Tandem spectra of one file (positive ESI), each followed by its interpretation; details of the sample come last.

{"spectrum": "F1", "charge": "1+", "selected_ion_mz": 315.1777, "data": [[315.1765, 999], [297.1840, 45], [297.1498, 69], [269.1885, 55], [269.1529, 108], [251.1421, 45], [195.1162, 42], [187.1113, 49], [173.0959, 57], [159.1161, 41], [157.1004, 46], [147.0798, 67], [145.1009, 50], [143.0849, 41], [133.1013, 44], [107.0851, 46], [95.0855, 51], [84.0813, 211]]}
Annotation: Small ions: 133.1013 C10H13+, 95.0855 C7H11+, 84.0813 C5H10N+. Possible markers: 84.0813 (lysine or pipecolate immonium). RT = 6.5 min

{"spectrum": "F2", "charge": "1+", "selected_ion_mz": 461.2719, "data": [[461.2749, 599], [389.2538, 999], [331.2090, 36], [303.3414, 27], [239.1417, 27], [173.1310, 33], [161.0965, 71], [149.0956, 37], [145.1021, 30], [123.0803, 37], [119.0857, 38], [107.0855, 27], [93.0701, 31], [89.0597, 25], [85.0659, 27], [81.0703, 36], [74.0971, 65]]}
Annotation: C21H42NaO9+; most likely C21H42O9 as [M+Na]+. No structure assigned. Another ion of the same compound would help confirm this. RT = 6.5 min.
Assigned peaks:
161.0965 C11H13O+
389.2538 C20H37O7+ (loss of CH5NaO2)
461.2749 C21H42NaO9+ precursor

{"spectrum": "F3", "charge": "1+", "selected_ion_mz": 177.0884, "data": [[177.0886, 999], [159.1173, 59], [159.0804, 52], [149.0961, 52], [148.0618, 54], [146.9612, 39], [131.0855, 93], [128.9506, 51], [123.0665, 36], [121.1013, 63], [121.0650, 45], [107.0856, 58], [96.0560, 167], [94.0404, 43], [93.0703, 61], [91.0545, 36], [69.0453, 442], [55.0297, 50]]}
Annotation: Best ion formula, uncertain: C7H9N6+. RT = 6.6 min.
Assigned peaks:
55.0297 C2H3N2+
69.0453 C3H5N2+
94.0404 C4H4N3+ (loss of C3H5N3)
96.0560 C4H6N3+ (loss of C3H3N3)
123.0665 C5H7N4+ (loss of C2H2N2)
148.0618 C6H6N5+ (loss of CH3N)
177.0886 C7H9N6+ precursor

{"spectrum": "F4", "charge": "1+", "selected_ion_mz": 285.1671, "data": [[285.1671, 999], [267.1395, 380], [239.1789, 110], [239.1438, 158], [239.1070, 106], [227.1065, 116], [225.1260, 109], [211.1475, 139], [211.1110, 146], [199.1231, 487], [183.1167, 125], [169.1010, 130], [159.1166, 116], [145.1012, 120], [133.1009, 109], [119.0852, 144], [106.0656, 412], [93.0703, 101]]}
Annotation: Reads as calcium adduct ion (CaC13H29N2S+). RT = 6.4 min

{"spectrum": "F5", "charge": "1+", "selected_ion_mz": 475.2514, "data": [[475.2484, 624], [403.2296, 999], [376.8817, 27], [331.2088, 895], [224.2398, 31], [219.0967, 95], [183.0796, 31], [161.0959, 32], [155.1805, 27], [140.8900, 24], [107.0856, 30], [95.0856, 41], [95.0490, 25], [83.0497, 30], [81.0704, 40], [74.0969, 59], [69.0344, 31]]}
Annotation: Small ions: 74.0969 C4H12N+. RT = 6.5 min

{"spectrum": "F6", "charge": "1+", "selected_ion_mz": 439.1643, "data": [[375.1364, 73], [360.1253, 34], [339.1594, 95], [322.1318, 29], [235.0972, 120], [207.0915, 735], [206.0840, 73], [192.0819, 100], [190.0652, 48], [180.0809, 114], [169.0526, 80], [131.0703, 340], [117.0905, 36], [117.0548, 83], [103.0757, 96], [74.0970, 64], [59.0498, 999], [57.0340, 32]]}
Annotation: C22H24ClN6O2+; most likely C22H23ClN6O2 as [M+H]+. No structure assigned. RT = 6.4 min.
Assigned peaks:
59.0498 C3H7O+
74.0970 C4H12N+
103.0757 C5H11O2+
169.0526 C8H10ClN2+
180.0809 C13H10N+
190.0652 C14H8N+
192.0819 C14H10N+
207.0915 C14H11N2+
Possible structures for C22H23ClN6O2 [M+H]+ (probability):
CCCC(O)c1nc(Cl)c(CO)n1Cc1ccc(-c2ccccc2-c2nn[nH]n2)cc1 (7%)
CCC(O)Cc1nc(Cl)c(CO)n1Cc1ccc(-c2ccccc2-c2nn[nH]n2)cc1 (3%)
something else (90%)

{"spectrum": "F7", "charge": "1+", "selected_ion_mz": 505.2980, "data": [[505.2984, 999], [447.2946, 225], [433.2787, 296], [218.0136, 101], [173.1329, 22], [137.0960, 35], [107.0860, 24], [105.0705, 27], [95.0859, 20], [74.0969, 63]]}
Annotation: C23H46NaO10+; most likely C23H46O10 as [M+Na]+. No structure assigned. RT = 6.6 min.
Assigned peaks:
95.0859 C7H11+
105.0705 C8H9+
107.0860 C8H11+
137.0960 C9H13O+
173.1329 C13H17+
433.2787 C20H42NaO8+ (loss of C3H4O2)
447.2946 C21H44NaO8+ (loss of C2H2O2)
505.2984 C23H46NaO10+ precursor
Possible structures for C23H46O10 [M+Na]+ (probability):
CCCCCCCOCCOCCOCCOCCOCCOCCOCCOCC(=O)O (34%)
CCCCCCOCCOCCOCCOCCOCCOCCOCCOCCC(=O)O (32%)
something else (34%)

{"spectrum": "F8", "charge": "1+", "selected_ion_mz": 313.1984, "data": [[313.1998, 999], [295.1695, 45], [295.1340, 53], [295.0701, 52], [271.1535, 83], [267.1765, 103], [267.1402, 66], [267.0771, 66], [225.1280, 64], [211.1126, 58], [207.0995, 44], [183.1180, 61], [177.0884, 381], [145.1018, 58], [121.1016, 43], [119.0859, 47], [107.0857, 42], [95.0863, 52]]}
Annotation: Ion formula C15H30NaO5+; adduct and structure open. Another ion of the same compound would help confirm this. RT = 6.6 min

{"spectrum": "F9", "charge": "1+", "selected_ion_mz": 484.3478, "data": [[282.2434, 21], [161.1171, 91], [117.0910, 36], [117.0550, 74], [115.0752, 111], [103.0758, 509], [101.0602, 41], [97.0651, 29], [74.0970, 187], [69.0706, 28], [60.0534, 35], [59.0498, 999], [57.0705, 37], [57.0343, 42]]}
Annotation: Best ion formula, uncertain: C23H50NO9+. RT = 6.5 min.
Assigned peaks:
57.0343 C3H5O+
59.0498 C3H7O+
101.0602 C5H9O2+
103.0758 C5H11O2+
115.0752 C6H11O2+
117.0550 C5H9O3+
161.1171 C8H17O3+

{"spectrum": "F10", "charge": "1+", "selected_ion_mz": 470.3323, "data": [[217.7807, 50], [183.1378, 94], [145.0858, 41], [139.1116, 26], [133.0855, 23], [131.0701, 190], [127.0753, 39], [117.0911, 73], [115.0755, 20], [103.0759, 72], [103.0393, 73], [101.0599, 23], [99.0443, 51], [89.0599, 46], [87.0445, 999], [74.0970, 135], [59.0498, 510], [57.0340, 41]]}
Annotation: C22H48NO9+; most likely C22H44O9 as [M+NH4]+. No structure assigned. RT = 6.5 min.
Assigned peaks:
57.0340 C3H5O+
59.0498 C3H7O+
87.0445 C4H7O2+
89.0599 C4H9O2+
99.0443 C5H7O2+
103.0393 C4H7O3+
103.0759 C5H11O2+
117.0911 C6H13O2+
131.0701 C6H11O3+
145.0858 C7H13O3+
183.1378 C11H19O2+

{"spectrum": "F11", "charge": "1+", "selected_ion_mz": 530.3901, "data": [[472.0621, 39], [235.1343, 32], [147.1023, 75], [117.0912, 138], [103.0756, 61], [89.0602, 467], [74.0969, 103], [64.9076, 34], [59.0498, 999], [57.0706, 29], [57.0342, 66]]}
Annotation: C25H56NO10+; most likely C25H52O10 as [M+NH4]+. No structure assigned. RT = 6.4 min.
Assigned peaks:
57.0342 C3H5O+
59.0498 C3H7O+
89.0602 C4H9O2+
103.0756 C5H11O2+
117.0912 C6H13O2+
147.1023 C7H15O3+
Possible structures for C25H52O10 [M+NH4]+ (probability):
CC(CO)OCC(C)OCC(C)OCC(C)OCC(C)OCC(C)OCC(C)OCCOCCO (in silico) (10%)
COCC(O)COC(C)COC(C)COC(C)COC(C)COC(C)COC(C)COC(C)CO (3%)
something else (87%)

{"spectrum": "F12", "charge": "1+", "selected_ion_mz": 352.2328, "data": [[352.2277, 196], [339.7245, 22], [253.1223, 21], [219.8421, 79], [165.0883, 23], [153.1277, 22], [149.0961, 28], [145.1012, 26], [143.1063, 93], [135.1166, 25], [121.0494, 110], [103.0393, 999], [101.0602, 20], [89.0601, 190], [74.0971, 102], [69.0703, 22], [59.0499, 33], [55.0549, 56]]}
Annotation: C16H34NO7+; most likely C16H30O7 as [M+NH4]+. No structure assigned. RT = 6.4 min.
Assigned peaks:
55.0549 C4H7+
89.0601 C4H9O2+
103.0393 C4H7O3+
121.0494 C4H9O4+
143.1063 C8H15O2+
Possible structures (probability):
CC(C)(C)OC(=O)COCCOCCOCC(=O)OC(C)(C)C as [M+NH4]+ (47%)
CC(C)(C)OCC(=O)OCCOCCOC(=O)COC(C)(C)C as [M+NH4]+ (4%)
CC(C)(C)OC(=O)COCCOCCOCCOCCOCCN as [M+H]+ (3%)
something else (46%)

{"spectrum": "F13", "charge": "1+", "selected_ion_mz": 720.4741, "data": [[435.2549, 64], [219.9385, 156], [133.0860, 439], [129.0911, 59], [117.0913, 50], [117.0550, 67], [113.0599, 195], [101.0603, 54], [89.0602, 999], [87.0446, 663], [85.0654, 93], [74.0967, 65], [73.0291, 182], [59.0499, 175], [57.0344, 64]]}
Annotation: Best ion formula, uncertain: C33H70NO15+. RT = 6.5 min.
Assigned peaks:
57.0344 C3H5O+
59.0499 C3H7O+
73.0291 C3H5O2+
85.0654 C5H9O+
87.0446 C4H7O2+
89.0602 C4H9O2+
101.0603 C5H9O2+
113.0599 C6H9O2+
117.0550 C5H9O3+
117.0913 C6H13O2+
129.0911 C7H13O2+
133.0860 C6H13O3+

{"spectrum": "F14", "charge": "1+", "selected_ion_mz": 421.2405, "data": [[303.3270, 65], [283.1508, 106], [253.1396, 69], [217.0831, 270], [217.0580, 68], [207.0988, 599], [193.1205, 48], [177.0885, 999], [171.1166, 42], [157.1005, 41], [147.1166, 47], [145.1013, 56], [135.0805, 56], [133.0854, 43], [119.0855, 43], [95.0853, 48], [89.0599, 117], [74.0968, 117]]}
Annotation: C16H33N6O7+; most likely C16H32N6O7 as [M+H]+. No structure assigned. RT = 6.6 min.
Assigned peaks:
74.0968 C4H12N+
89.0599 C4H9O2+
95.0853 C7H11+
119.0855 C9H11+
133.0854 C6H13O3+
135.0805 C9H11O+
145.1013 C11H13+
147.1166 C11H15+
157.1005 C12H13+
177.0885 C7H9N6+
193.1205 C8H13N6+
217.0580 C6H9N4O5+
253.1396 C9H21N2O6+
283.1508 C10H23N2O7+
Possible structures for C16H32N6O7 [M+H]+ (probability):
COCOCN(COC)c1nc(N(COC)COC)nc(N(COC)COC)n1 (43%)
something else (57%)

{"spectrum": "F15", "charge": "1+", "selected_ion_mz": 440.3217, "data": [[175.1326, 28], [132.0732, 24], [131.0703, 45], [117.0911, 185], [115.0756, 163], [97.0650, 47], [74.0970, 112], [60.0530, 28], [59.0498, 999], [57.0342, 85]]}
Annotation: Best ion formula, uncertain: C21H46NO8+. RT = 6.4 min.
Assigned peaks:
57.0342 C3H5O+
59.0498 C3H7O+
97.0650 C6H9O+
115.0756 C6H11O2+
117.0911 C6H13O2+
131.0703 C6H11O3+

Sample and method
Source given for the study: environmental samples
Mass spectrometer: Q Exactive HF
Preparation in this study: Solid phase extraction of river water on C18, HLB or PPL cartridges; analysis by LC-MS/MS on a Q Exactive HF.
Extract: HLB solid phase extraction
Material: river water dissolved organic matter
Title: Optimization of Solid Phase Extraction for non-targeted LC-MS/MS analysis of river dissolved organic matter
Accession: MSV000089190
